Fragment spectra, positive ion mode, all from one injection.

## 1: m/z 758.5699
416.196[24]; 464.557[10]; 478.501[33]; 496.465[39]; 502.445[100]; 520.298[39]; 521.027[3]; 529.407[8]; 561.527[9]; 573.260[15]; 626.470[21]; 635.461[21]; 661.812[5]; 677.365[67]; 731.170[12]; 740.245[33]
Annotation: Ion formula probably C42H81NO8P+. This scan alone may not settle the call. It comes off at 1843 s. Energy setting: 35.
Fragment ions: m/z 635.461 C34H68O8P+ | m/z 561.527 C37H69O3+ | m/z 502.445 C29H60NO5+ | m/z 478.501 C32H64NO+

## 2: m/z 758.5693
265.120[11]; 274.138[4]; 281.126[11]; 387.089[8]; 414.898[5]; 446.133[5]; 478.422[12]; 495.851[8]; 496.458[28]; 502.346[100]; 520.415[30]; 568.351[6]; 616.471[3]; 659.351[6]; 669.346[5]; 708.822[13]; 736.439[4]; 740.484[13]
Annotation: Ion formula probably C42H81NO8P+. This scan alone may not settle the call. It comes off at 1845 s. Energy setting: 35.
Fragment ions: m/z 520.415 C28H59NO5P+ | m/z 502.346 C23H53NO8P+

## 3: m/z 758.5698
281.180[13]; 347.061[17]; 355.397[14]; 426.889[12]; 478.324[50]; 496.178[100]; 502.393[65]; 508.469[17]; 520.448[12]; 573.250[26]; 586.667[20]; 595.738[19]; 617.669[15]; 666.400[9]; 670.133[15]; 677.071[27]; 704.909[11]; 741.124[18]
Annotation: Ion formula probably C42H81NO8P+. This scan alone may not settle the call. Much of the strong signal is not assigned to this ion. It comes off at 1847 s. Energy setting: 35.

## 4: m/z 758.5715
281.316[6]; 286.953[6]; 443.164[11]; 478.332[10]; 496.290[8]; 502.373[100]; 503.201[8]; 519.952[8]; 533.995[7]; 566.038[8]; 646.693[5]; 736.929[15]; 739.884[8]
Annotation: Ion formula probably C42H81NO8P+. This scan alone may not settle the call. It comes off at 1849 s. Energy setting: 35.

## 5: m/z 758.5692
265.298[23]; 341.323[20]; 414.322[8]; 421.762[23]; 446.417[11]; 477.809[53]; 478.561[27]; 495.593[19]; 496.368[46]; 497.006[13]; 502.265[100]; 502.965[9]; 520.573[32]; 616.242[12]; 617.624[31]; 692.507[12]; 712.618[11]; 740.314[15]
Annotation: Ion formula probably C42H81NO8P+. This scan alone may not settle the call. It comes off at 1851 s. Energy setting: 35.

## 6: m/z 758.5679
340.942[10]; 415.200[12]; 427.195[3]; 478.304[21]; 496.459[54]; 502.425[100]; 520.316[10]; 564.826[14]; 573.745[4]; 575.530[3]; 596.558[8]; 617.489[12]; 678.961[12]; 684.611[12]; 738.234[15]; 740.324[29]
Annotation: A weak lead: PC 34:2, C42H80NO8P, [M+H]+. This scan alone may not settle the call. It comes off at 1852 s. Energy setting: 35.
Fragment ions: m/z 617.489 C35H70O6P+ | m/z 502.425 C32H56NO3+ | m/z 415.200 C24H32O4P+

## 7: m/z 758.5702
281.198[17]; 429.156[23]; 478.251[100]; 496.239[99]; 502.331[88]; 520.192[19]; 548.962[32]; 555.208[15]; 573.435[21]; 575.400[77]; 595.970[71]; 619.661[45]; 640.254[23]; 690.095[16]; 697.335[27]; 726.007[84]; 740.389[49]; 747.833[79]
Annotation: Ion formula probably C42H81NO8P+. This scan alone may not settle the call. Much of the strong signal is not assigned to this ion. It comes off at 1854 s. Energy setting: 35.

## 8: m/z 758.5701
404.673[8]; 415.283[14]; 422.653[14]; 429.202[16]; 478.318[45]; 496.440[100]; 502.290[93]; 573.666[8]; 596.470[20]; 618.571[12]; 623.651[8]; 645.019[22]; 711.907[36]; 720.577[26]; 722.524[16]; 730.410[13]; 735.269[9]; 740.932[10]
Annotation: Ion formula probably C42H81NO8P+. It comes off at 1858 s. Energy setting: 35.
Fragment ions: m/z 596.470 C31H67NO7P+ | m/z 502.290 C25H45NO7P+

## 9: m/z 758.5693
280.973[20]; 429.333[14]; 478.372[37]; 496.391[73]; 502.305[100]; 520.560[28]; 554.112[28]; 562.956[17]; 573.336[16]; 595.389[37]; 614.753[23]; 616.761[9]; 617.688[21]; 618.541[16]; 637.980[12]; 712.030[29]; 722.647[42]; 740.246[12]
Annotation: A weak lead: PC 34:2, C42H80NO8P, [M+H]+. It comes off at 1860 s. Energy setting: 35.

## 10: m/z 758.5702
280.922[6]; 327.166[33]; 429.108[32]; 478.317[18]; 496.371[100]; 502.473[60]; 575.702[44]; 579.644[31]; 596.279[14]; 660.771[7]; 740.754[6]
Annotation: Ion formula probably C42H81NO8P+. This scan alone may not settle the call. It comes off at 1861 s. Energy setting: 35.

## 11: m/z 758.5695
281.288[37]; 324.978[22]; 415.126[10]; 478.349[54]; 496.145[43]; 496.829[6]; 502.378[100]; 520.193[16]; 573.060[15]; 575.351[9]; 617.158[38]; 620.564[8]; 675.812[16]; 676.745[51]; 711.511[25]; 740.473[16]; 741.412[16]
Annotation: Ion formula probably C42H81NO8P+. Much of the strong signal is not assigned to this ion. It comes off at 1863 s. Energy setting: 35.

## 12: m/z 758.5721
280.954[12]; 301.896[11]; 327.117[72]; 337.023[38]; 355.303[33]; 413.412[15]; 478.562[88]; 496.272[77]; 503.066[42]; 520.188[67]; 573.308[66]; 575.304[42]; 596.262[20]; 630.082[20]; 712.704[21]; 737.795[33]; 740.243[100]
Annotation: Ion formula probably C42H81NO8P+. This scan alone may not settle the call. Much of the strong signal is not assigned to this ion. It comes off at 1865 s. Energy setting: 35.

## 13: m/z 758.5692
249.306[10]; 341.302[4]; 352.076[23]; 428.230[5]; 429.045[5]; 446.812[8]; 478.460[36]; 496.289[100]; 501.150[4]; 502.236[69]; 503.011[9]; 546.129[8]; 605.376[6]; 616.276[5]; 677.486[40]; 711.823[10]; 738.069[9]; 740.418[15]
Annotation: Ion formula probably C42H81NO8P+. This scan alone may not settle the call. Much of the strong signal is not assigned to this ion. It comes off at 1867 s. Energy setting: 35.

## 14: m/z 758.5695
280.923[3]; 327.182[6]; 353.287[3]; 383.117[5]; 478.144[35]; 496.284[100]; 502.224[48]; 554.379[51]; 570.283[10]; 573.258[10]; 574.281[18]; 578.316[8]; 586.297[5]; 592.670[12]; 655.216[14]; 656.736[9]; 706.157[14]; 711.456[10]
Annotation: Ion formula probably C42H81NO8P+. Much of the strong signal is not assigned to this ion. It comes off at 1869 s. Energy setting: 35.

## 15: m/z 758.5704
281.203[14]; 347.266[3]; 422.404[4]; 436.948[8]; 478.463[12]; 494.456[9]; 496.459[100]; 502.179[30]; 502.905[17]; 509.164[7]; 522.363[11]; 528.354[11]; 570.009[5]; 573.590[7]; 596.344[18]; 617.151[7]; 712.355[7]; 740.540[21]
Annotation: Ion formula probably C42H81NO8P+. This scan alone may not settle the call. It comes off at 1871 s. Energy setting: 35.
Fragment ions: m/z 494.456 C31H60NO3+ | m/z 478.463 C31H60NO2+

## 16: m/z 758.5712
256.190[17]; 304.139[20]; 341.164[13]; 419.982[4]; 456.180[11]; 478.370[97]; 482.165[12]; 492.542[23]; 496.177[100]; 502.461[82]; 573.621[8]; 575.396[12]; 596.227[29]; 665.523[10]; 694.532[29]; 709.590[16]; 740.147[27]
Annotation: Ion formula probably C42H81NO8P+. This scan alone may not settle the call. It comes off at 1873 s. Energy setting: 35.

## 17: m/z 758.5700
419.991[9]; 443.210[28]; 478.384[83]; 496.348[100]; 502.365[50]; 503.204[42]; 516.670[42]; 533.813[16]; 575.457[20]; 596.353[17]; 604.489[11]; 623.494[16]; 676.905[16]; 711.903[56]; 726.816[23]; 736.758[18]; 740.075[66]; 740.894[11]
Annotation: Ion formula probably C42H81NO8P+. This scan alone may not settle the call. Much of the strong signal is not assigned to this ion. It comes off at 1874 s. Energy setting: 35.

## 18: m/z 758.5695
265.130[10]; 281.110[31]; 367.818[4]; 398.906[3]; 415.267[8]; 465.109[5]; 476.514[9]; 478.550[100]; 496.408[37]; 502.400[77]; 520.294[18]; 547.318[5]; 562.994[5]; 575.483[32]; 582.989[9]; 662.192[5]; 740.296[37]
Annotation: Ion C42H81NO8P+, likely [M+H]+ of C42H80NO8P; structure open. This scan alone may not settle the call. It comes off at 1876 s. Energy setting: 35.
Fragment ions: m/z 502.400 C28H57NO4P+ | m/z 496.408 C26H59NO5P+

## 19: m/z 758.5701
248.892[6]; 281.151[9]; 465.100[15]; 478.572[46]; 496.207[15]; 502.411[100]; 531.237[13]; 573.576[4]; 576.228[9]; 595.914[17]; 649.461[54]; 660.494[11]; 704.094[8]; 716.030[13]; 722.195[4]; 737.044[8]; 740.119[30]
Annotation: Ion formula probably C42H81NO8P+. This scan alone may not settle the call. Much of the strong signal is not assigned to this ion. It comes off at 1878 s. Energy setting: 35.

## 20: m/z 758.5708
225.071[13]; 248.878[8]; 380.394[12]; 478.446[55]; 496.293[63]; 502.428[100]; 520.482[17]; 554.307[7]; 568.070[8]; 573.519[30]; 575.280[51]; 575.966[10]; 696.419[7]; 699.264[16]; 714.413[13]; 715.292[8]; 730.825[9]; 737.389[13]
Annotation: Ion formula probably C42H81NO8P+. This scan alone may not settle the call. It comes off at 1880 s. Energy setting: 35.

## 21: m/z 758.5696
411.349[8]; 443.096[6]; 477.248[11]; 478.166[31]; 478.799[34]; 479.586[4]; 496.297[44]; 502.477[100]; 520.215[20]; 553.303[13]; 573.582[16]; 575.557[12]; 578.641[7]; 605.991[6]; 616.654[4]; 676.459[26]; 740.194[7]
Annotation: Ion formula probably C42H81NO8P+. Much of the strong signal is not assigned to this ion. It comes off at 1882 s. Energy setting: 35.

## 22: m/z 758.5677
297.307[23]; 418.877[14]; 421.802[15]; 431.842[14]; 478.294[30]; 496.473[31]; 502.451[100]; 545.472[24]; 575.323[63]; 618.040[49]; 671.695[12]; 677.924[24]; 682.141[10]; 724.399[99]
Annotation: Ion formula probably C42H81NO8P+. This scan alone may not settle the call. Much of the strong signal is not assigned to this ion. It comes off at 1884 s. Energy setting: 35.

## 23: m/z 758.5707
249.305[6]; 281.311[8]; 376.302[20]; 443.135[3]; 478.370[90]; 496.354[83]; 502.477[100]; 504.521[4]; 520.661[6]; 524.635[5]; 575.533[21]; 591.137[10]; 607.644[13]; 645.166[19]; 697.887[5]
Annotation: Ion C42H81NO8P+, likely [M+H]+ of C42H80NO8P; structure open. This scan alone may not settle the call. It comes off at 1885 s. Energy setting: 35.
Fragment ions: m/z 496.354 C28H51NO4P+

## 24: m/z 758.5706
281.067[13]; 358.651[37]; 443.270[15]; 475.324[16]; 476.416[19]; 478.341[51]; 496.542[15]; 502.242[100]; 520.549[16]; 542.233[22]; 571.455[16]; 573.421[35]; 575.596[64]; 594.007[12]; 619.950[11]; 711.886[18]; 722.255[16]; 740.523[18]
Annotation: Ion formula probably C42H81NO8P+. This scan alone may not settle the call. Much of the strong signal is not assigned to this ion. It comes off at 1887 s. Energy setting: 35.

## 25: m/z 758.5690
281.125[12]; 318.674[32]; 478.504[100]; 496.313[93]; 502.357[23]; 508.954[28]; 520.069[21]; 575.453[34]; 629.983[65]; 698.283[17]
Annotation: Ion formula probably C42H81NO8P+. It comes off at 1893 s. Energy setting: 35.

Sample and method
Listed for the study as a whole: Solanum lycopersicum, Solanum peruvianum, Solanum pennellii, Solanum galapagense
Instrument: LTQ-FT (Thermo Fisher Scientific)
Sample metadata: cultivar: LA1408; tissue: fruit; organism: Solanum galapagense
Data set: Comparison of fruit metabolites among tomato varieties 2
